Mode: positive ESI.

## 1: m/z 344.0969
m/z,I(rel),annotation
81.0335,76,C5H5O+
105.0336,13,C7H5O+
109.0285,51,C6H5O2+
109.1010,37,C8H13+
127.0390,21,C6H7O3+
130.0864,23,C6H12NO2+
137.0234,35,C7H5O3+
155.0336,100,C7H7O4+
163.0752,21,C10H11O2+
185.0543,99,
233.0758,35,
247.0913,45,
256.9736,13,
295.1112,25,
ID: Tentative composition C14H18NO9+. Confidence 0.61. Retention 1.9 min.
Chance of each structure for C14H17NO9 [M+H]+: 0.21 CC(=O)OCC1OC(Oc2ccc([N+](=O)[O-])cc2)C(O)C(O)C1O | 0.79 not listed

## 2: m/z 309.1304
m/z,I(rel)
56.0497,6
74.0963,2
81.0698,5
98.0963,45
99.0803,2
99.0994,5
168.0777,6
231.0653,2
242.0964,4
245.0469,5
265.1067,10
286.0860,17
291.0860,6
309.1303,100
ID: The ion is C14H22NaO6+. This scan alone may not settle the call. Retention 1.9 min.

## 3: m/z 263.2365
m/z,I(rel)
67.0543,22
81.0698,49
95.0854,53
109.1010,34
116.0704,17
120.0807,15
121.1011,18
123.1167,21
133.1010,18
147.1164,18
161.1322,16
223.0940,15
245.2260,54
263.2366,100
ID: Losses from the precursor: H2O to 245.2260. By mass alone: 161.1322 C12H17+, 147.1164 C11H15+, 133.1010 C10H13+, 123.1167 C9H15+, 121.1011 C9H13+, 109.1010 C8H13+, 95.0854 C7H11+, 81.0698 C6H9+, 67.0543 C5H7+. Retention 1.9 min.

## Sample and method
Organism or sample type: Alternaria
Mass spectrometer: Q Exactive
Material: fungal culture extract
Method: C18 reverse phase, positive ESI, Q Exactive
Extract: ethyl acetate
Time: 3 weeks
Data set: Chemical and Genetic Fungal Diversity
